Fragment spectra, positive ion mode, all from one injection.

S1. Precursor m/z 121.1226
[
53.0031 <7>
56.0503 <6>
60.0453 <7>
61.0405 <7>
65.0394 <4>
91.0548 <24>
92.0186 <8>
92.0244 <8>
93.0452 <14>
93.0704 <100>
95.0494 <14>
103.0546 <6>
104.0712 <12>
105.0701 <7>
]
No formula scored well. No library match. tR 158 s.

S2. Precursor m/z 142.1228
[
58.0660 <36> <C3H8N+ (loss of C5H8O)>
60.0452 <2>
70.0659 <3>
71.0611 <6>
72.0452 <5> <C3H6NO+ (loss of C5H10)>
83.0863 <3>
84.0814 <100> <C5H10N+ (loss of C3H6O)>
85.0653 <2>
85.0849 <2>
92.0205 <2>
99.0809 <3>
142.1227 <61> <C8H16NO+ precursor>
]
Ion C8H16NO+, likely [M+H]+ of C8H15NO; structure open. (p = 0.72). tR 158 s.

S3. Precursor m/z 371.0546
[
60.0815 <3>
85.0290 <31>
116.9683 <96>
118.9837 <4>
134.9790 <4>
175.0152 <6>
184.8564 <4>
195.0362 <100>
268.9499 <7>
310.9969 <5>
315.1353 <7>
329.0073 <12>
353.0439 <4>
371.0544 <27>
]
Reads as metal adduct ion. (p = 0.78). tR 160 s.

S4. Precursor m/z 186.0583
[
84.9603 <3>
88.0221 <1> <C3H6NS+ (loss of C5H6O2)>
93.0577 <3> <C6H7N+•>
106.0655 <15> <C7H8N+ (loss of CH4O2S)>
130.1589 <2>
168.0477 <4> <C8H10NOS+ (loss of H2O)>
186.0581 <100> <C8H12NO2S+ precursor>
]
Tentative composition C8H12NO2S+. (p = 0.62). tR 161 s.

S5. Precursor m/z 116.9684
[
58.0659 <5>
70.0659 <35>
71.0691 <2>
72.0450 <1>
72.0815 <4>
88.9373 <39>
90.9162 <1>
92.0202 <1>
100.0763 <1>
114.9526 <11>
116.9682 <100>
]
Neutral losses: C2H4 to 88.9373. No formula scored well. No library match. tR 162 s.

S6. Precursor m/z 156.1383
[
58.0660 <93> <C3H8N+ (loss of C6H10O)>
70.0658 <6> <C4H8N+ (loss of C5H10O)>
81.0706 <5> <C6H9+ (loss of C3H9NO)>
83.0609 <3>
93.0452 <2>
95.0608 <7>
96.0813 <8> <C6H10N+ (loss of C3H8O)>
97.0765 <4>
98.0969 <100> <C6H12N+ (loss of C3H6O)>
99.0813 <2>
110.0716 <89>
111.0750 <3>
114.9528 <4>
156.1383 <64> <C9H18NO+ precursor>
]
[M+H]+ of C9H17NO; best candidate, uncertain: Triacetonamine, CC1(C)CC(=O)CC(C)(C)N1. (p = 0.64). tR 163 s.
Chance of each structure for C9H17NO [M+H]+: Triacetonamine, CC1(C)CC(=O)CC(C)(C)N1 64% | not listed 36%

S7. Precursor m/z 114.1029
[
55.0187 <2>
56.0503 <4> <C3H6N+ (loss of C2H6N2)>
58.0659 <11> <C3H8N+ (loss of C2H4N2)>
68.0502 <5> <C4H6N+ (loss of CH6N2)>
70.0658 <4> <C4H8N+ (loss of CH4N2)>
71.0611 <100> <C3H7N2+ (loss of C2H5N)>
72.0451 <5>
72.0645 <2>
83.0862 <2>
86.0719 <3>
88.9372 <4>
94.0657 <2>
96.0812 <12>
114.1029 <68> <C5H12N3+ precursor>
]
Ion C5H12N3+, likely [M+H]+ of C5H11N3; structure open. (p = 0.73). tR 163 s.

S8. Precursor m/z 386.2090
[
57.0707 <48> <C4H9+>
59.0611 <7> <C2H7N2+>
60.0815 <10> <C3H10N+>
85.0291 <36> <C4H5O2+>
112.0999 <16>
159.0805 <28> <C11H11O+>
187.1123 <11> <C13H15O+ (loss of C8H13N3O3)>
215.1429 <78>
302.0192 <11>
313.1194 <100> <C17H17N2O4+ (loss of C4H11N)>
314.1222 <9>
346.0089 <14>
369.1822 <16> <C21H25N2O4+ (loss of NH3)>
386.2084 <7> <C21H28N3O4+ precursor>
]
Tentative composition C21H28N3O4+. (p = 0.65). tR 163 s.

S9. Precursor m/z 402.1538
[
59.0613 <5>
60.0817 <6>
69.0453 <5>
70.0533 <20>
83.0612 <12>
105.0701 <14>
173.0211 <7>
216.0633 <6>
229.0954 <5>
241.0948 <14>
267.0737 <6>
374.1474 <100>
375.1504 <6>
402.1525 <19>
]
Small ions: 105.0701 C8H9+, 83.0612 C4H7N2+. No formula scored well. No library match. tR 165 s.

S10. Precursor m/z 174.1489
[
58.0659 <9> <C3H8N+ (loss of C6H12O2)>
60.0563 <6>
70.0658 <8> <C4H8N+ (loss of C5H12O2)>
86.0970 <3>
87.0447 <3>
88.0221 <45>
92.0224 <7>
98.0969 <90> <C6H12N+ (loss of C3H8O2)>
116.0712 <7> <C5H10NO2+ (loss of C4H10)>
128.0707 <6>
130.0319 <36>
156.1381 <100> <C9H18NO+ (loss of H2O)>
157.1413 <6>
174.1488 <5> <C9H20NO2+ precursor>
]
Ion formula C9H20NO2+; adduct and structure open. (p = 1.00). tR 166 s.
Chance of each structure for C9H21NO3 [M+H-H2O]+: Triisopropanolamine, CC(O)CN(CC(C)O)CC(C)O 30% | not listed 70%

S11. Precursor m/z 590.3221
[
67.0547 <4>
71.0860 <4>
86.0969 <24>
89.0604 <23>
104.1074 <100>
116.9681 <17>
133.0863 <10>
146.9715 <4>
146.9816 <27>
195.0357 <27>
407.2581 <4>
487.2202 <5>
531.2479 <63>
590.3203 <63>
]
Small ions: 133.0863 C6H13O3+, 104.1074 C5H14NO+, 89.0604 C4H9O2+, 86.0969 C5H12N+. Possible markers: 104.1074 (choline), 89.0604 (polyethylene glycol unit), 86.0969 (leucine or isoleucine immonium). No formula scored well. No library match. tR 166 s.

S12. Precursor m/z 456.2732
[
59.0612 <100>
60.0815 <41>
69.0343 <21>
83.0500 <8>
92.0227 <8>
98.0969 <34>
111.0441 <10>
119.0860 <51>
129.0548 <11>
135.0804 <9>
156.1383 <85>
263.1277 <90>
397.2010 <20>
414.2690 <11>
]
Neutral losses: C3H9N to 397.2010. Small ions: 135.0804 C9H11O+, 129.0548 C6H9O3+, 119.0860 C9H11+, 111.0441 C6H7O2+, 98.0969 C6H12N+, 83.0500 C5H7O+. No formula scored well. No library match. tR 167 s.

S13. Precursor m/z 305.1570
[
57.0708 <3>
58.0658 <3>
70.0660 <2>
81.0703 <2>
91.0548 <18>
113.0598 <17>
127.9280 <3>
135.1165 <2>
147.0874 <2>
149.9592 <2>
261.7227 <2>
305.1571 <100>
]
Small ions: 113.0598 C6H9O2+, 91.0548 C7H7+, 81.0703 C6H9+, 58.0658 C3H8N+. Possible markers: 91.0548 (benzyl or tropylium). No formula scored well. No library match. tR 167 s.

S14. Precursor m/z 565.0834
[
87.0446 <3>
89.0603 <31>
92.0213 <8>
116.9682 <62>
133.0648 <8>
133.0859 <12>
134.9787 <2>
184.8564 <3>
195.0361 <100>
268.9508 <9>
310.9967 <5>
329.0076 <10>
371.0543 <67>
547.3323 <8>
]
Small ions: 133.0859 C6H13O3+, 133.0648 C9H9O+, 89.0603 C4H9O2+. Possible markers: 89.0603 (polyethylene glycol unit). No formula scored well. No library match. tR 171 s.

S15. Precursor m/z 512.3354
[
57.0708 <20> <C4H9+>
60.0816 <7> <C3H10N+>
71.0862 <22> <C5H11+>
85.1019 <12> <C6H13+>
86.0971 <26> <C5H12N+>
101.0601 <11> <C5H9O2+>
104.1074 <79> <C5H14NO+>
111.0444 <11> <C6H7O2+>
124.9997 <12> <C2H6O4P+>
129.0547 <10> <C6H9O3+>
147.0654 <3>
184.0733 <100> <C5H15NO4P+>
311.2571 <6>
512.3348 <54> <C24H51NO8P+ precursor>
]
A weak lead: LPC 16:0;O, C24H50NO8P, [M+H]+. (p = 0.80). tR 172 s.

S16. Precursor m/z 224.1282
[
57.0707 <1>
58.0659 <9> <C3H8N+ (loss of C9H10O3)>
60.0815 <6> <C3H10N+ (loss of C9H8O3)>
79.0549 <14> <C6H7+ (loss of C6H11NO3)>
91.0548 <5> <C7H7+ (loss of C5H11NO3)>
92.0217 <8>
93.0704 <40> <C7H9+ (loss of C5H9NO3)>
98.9848 <2>
119.0494 <2> <C8H7O+ (loss of C4H11NO2)>
121.0649 <24> <C8H9O+ (loss of C4H9NO2)>
149.0234 <38>
150.0269 <6>
165.0546 <42> <C9H9O3+ (loss of C3H9N)>
224.1280 <100> <C12H18NO3+ precursor>
]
Tentative composition C12H18NO3+. (p = 0.55). tR 173 s.

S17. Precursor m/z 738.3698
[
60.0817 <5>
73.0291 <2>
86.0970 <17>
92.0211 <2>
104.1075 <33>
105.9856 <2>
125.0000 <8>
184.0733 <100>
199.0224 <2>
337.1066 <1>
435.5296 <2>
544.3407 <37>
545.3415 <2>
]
Small ions: 104.1075 C5H14NO+, 86.0970 C5H12N+. Possible markers: 104.1075 (choline). No formula scored well. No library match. tR 173 s.

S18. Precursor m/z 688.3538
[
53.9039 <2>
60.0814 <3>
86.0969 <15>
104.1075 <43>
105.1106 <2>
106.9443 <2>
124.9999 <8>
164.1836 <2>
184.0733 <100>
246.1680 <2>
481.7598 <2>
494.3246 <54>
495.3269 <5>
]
Small ions: 104.1075 C5H14NO+, 86.0969 C5H12N+. Possible markers: 104.1075 (choline). No formula scored well. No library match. tR 174 s.

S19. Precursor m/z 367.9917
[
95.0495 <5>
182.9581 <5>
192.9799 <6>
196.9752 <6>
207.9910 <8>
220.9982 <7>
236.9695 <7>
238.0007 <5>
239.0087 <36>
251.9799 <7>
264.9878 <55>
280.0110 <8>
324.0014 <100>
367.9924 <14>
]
Reads as iron adduct ion (FeC9H14NO11+). (p = 0.81). tR 175 s.

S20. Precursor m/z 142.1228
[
58.0660 <35> <C3H8N+ (loss of C5H8O)>
60.0452 <1>
67.0550 <1>
70.0659 <2>
71.0611 <5>
72.0451 <4> <C3H6NO+ (loss of C5H10)>
83.0861 <3>
84.0814 <100> <C5H10N+ (loss of C3H6O)>
85.0849 <3>
96.0814 <3>
99.0810 <3>
142.1227 <62> <C8H16NO+ precursor>
]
Ion C8H16NO+, likely [M+H]+ of C8H15NO; structure open. (p = 0.72). tR 175 s.

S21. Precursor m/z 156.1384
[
58.0660 <95> <C3H8N+ (loss of C6H10O)>
68.0499 <1>
70.0657 <4> <C4H8N+ (loss of C5H10O)>
73.0766 <3>
81.0704 <4>
95.0607 <4>
96.0812 <7> <C6H10N+ (loss of C3H8O)>
97.0762 <3>
98.0969 <100> <C6H12N+ (loss of C3H6O)>
99.0808 <3>
99.1004 <3>
110.0716 <46>
114.9523 <4>
156.1383 <64> <C9H18NO+ precursor>
]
[M+H]+ of C9H17NO; best candidate, uncertain: Triacetonamine, CC1(C)CC(=O)CC(C)(C)N1. (p = 0.65). tR 176 s.
Chance of each structure for C9H17NO [M+H]+: Triacetonamine, CC1(C)CC(=O)CC(C)(C)N1 65% | not listed 35%

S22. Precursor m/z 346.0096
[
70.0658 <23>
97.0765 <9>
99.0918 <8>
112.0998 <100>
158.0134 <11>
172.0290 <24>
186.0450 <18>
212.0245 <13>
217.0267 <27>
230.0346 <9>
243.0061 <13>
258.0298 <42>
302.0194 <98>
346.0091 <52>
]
Small ions: 99.0918 C5H11N2+, 97.0765 C5H9N2+, 70.0658 C4H8N+. Possible markers: 70.0658 (proline immonium). No formula scored well. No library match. tR 177 s.

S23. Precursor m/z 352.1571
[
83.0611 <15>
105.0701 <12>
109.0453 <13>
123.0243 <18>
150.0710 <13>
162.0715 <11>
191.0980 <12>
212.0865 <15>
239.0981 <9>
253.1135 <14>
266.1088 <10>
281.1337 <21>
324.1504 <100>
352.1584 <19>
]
Small ions: 105.0701 C8H9+, 83.0611 C4H7N2+. No formula scored well. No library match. tR 177 s.

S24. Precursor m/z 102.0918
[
53.0031 <27>
58.0660 <23> <C3H8N+ (loss of C2H4O)>
59.0500 <100> <C3H7O+ (loss of C2H5N)>
60.0452 <37> <C2H6NO+ (loss of C3H6)>
60.0533 <7>
60.0815 <7> <C3H10N+ (loss of C2H2O)>
61.0292 <68>
72.0814 <15> <C4H10N+ (loss of CH2O)>
74.0971 <75> <C4H12N+ (loss of CO)>
84.0815 <3>
84.0894 <12>
102.0919 <20> <C5H12NO+ precursor>
]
Tentative composition C5H12NO+. (p = 0.90). tR 178 s.

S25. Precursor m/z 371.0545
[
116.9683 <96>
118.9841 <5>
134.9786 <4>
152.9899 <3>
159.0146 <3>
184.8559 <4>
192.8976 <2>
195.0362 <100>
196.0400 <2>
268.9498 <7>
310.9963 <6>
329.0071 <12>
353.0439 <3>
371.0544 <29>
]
Reads as metal adduct ion. (p = 0.78). tR 178 s.

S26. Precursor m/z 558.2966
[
62.0333 <3>
67.8886 <2>
71.0738 <5>
86.0969 <58> <C5H12N+>
104.1073 <27> <C5H14NO+>
113.0599 <4> <C6H9O2+>
137.9471 <3>
162.9555 <32> <C2H5KO4P+>
257.8502 <3>
403.3442 <3>
490.2870 <3>
499.2231 <53> <C23H41KO7P+ (loss of C3H9N)>
558.2952 <100> <C26H50KNO7P+ precursor>
]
Tentative composition C26H50KNO7P+. This scan alone may not settle the call. (p = 0.72). tR 179 s.

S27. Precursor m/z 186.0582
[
84.9604 <4>
88.0223 <1> <C3H6NS+ (loss of C5H6O2)>
93.0578 <4> <C6H7N+•>
106.0656 <14> <C7H8N+ (loss of CH4O2S)>
124.9997 <1>
130.1592 <3>
168.0475 <4> <C8H10NOS+ (loss of H2O)>
186.0582 <100> <C8H12NO2S+ precursor>
]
Tentative composition C8H12NO2S+. (p = 0.62). tR 179 s.

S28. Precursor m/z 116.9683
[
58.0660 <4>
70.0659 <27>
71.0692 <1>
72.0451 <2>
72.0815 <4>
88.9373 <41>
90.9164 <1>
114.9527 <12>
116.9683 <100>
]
Reads as inorganic or metal-containing ion. This scan alone may not settle the call. (p = 0.78). tR 179 s.

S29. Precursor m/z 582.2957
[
60.0817 <3>
71.0739 <3>
73.0291 <2>
86.0971 <27> <C5H12N+>
89.0601 <2>
92.0217 <13>
104.1075 <100> <C5H14NO+>
162.9551 <3>
193.8991 <2>
239.2066 <1>
299.6874 <2>
312.1132 <1>
523.2220 <27>
582.2969 <61> <C28H50KNO7P+ precursor>
]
Tentative composition C28H50KNO7P+. This scan alone may not settle the call. (p = 0.72). tR 179 s.

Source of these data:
Instrument: Q-Exactive MS
Study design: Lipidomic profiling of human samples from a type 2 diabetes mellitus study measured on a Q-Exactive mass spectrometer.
Run type: pooled QC
Study: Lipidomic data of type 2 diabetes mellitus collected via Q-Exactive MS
